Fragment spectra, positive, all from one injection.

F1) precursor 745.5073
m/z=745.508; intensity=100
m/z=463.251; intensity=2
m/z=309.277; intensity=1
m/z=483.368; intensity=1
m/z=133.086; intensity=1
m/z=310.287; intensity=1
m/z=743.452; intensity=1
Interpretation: Best ion formula, uncertain: C38H74NaO12+. A better scan would help confirm this. RT 447 s.
Annotated peaks: m/z 133.086 C6H13O3+; m/z 483.368 C28H51O6+; m/z 745.508 C38H74NaO12+ precursor
Structure candidates for C38H74O12 [M+Na]+, most likely first: CCCCCCCCC=CCCCCCCCC(=O)OCCOCCOCCOCCOCCOCCOCCOCCOCCOCCO (in silico): 0.12; other: 0.88

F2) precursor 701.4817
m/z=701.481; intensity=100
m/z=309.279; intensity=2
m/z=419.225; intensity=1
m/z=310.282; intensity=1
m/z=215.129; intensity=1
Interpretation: [M+Na]+ of C36H70O11; a weak lead is CCCCCCCCC=CCCCCCCCC(=O)OCCOCCOCCOCCOCCOCCOCCOCCOCCO or something close to it. RT 447 s.
Annotated peaks: m/z 309.279 C20H37O2+; m/z 419.225 C18H36NaO9+; m/z 701.481 C36H70NaO11+ precursor
Structure candidates for C36H70O11 [M+Na]+, most likely first: CCCCCCCCC=CCCCCCCCC(=O)OCCOCCOCCOCCOCCOCCOCCOCCOCCO: 0.63; other: 0.37

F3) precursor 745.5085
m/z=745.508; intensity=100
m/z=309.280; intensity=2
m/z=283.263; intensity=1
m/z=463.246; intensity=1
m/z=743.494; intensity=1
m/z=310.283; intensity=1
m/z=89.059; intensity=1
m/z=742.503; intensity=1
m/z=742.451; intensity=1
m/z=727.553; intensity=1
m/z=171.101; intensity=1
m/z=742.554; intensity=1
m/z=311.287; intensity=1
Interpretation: The ion is C38H74NaO12+. A better scan would help confirm this. RT 448 s.

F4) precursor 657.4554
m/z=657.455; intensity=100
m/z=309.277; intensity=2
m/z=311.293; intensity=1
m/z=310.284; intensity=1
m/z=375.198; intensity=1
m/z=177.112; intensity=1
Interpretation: [M+Na]+ of C34H66O10; a weak lead is CCCCCCCCC=CCCCCCCCC(=O)OCCOCCOCCOCCOCCOCCOCCOCCO or something close to it. Class: Fatty Acyls. RT 448 s.
Annotated peaks: m/z 311.293 C20H39O2+; m/z 375.198 C16H32NaO8+; m/z 657.455 C34H66NaO10+ precursor
Structure candidates for C34H66O10 [M+Na]+, most likely first: CCCCCCCCC=CCCCCCCCC(=O)OCCOCCOCCOCCOCCOCCOCCOCCO: 0.65; other: 0.35

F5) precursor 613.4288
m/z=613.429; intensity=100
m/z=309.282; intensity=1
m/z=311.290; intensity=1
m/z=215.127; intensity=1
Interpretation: Best ion formula, uncertain: C32H62NaO9+. A better scan would help confirm this. RT 449 s.

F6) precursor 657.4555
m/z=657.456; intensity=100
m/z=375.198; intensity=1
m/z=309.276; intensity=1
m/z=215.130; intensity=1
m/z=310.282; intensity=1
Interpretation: [M+Na]+ of C34H66O10; a weak lead is CCCCCCCCC=CCCCCCCCC(=O)OCCOCCOCCOCCOCCOCCOCCOCCO or something close to it. Class: Fatty Acyls. RT 449 s.
Annotated peaks: m/z 309.276 C18H38NaO2+; m/z 375.198 C16H32NaO8+; m/z 657.456 C34H66NaO10+ precursor
Structure candidates for C34H66O10 [M+Na]+, most likely first: CCCCCCCCC=CCCCCCCCC(=O)OCCOCCOCCOCCOCCOCCOCCOCCO: 0.67; other: 0.33

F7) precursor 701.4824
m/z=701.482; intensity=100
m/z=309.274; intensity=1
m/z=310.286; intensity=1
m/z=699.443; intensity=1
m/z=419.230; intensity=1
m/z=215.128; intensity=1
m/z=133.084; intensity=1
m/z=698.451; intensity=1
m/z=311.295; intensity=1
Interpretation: Best ion formula, uncertain: C36H70NaO11+. A better scan would help confirm this. RT 449 s.

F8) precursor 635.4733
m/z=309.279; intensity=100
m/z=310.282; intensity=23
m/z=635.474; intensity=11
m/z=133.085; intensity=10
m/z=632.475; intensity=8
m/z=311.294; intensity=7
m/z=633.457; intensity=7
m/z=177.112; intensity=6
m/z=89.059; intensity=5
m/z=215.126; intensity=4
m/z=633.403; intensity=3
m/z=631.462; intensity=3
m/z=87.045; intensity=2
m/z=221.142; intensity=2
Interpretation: [M+H]+ of C34H66O10; a weak lead is CCCCCCCCC=CCCCCCCCC(=O)OCCOCCOCCOCCOCCOCCOCCOCCO or something close to it. RT 450 s.
Annotated peaks: m/z 309.279 C20H37O2+; m/z 311.294 C20H39O2+; m/z 635.474 C34H67O10+ precursor
Structure candidates for C34H66O10 [M+H]+, most likely first: CCCCCCCCC=CCCCCCCCC(=O)OCCOCCOCCOCCOCCOCCOCCOCCO: 0.54; other: 0.46

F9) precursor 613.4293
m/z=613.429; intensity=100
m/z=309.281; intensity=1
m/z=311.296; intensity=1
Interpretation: Best ion formula, uncertain: C32H62NaO9+. A better scan would help confirm this. RT 450 s.

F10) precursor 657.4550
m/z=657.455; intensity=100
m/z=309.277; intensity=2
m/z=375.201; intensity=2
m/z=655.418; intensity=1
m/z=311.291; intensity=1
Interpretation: [M+Na]+ of C34H66O10; a weak lead is CCCCCCCCC=CCCCCCCCC(=O)OCCOCCOCCOCCOCCOCCOCCOCCO or something close to it. A better scan would help confirm this. RT 450 s.
Annotated peaks: m/z 375.201 C18H31O8+; m/z 657.455 C34H66NaO10+ precursor
Structure candidates for C34H66O10 [M+Na]+, most likely first: CCCCCCCCC=CCCCCCCCC(=O)OCCOCCOCCOCCOCCOCCOCCOCCO: 0.61; other: 0.39

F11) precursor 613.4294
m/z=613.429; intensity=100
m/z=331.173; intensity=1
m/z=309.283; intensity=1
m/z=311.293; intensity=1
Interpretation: Likely formula C32H62O9 ([M+Na]+, ion C32H62NaO9+). Class: Fatty Acyls. RT 451 s.
Annotated peaks: m/z 311.293 C20H39O2+; m/z 331.173 C14H28NaO7+; m/z 613.429 C32H62NaO9+ precursor
Structure candidates for C32H62O9 [M+Na]+, most likely first: CCCCCCCCC=CCCCCCCCC(=O)OCCOCCOCCOCCOCCOCCOCCO (in silico): 0.20; other: 0.80

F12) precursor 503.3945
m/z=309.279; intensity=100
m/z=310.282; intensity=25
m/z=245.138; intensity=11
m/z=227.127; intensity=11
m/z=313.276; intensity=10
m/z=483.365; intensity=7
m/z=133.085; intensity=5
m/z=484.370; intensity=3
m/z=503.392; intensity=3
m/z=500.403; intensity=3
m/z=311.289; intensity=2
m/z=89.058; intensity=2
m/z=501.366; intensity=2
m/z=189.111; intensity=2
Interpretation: Likely formula C28H54O7 ([M+H]+, ion C28H55O7+). Class: Fatty Acyls. RT 454 s.
Annotated peaks: m/z 227.127 C12H19O4+; m/z 245.138 C12H21O5+; m/z 309.279 C20H37O2+; m/z 503.392 C28H55O7+ precursor

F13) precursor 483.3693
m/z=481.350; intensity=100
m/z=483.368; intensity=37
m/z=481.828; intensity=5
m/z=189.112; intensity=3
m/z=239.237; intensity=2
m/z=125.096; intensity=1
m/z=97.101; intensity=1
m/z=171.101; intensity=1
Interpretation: Best ion formula, uncertain: C28H51O6+. A better scan would help confirm this. RT 457 s.

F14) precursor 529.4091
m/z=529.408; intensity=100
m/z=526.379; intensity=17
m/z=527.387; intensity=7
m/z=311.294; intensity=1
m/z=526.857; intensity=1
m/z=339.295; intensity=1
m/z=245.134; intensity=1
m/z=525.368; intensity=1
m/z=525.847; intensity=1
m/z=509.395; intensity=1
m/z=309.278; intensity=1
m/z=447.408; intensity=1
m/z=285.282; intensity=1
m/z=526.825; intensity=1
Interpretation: Best ion formula, uncertain: C28H58NaO7+. Another ion of the same compound would help confirm this. RT 458 s.

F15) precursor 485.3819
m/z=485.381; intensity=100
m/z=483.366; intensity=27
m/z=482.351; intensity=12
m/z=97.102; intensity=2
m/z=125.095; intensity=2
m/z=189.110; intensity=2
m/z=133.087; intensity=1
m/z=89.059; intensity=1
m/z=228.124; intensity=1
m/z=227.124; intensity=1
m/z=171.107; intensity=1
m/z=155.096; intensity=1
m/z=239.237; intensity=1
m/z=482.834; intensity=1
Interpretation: Best ion formula, uncertain: C26H54NaO6+. A better scan would help confirm this. RT 459 s.
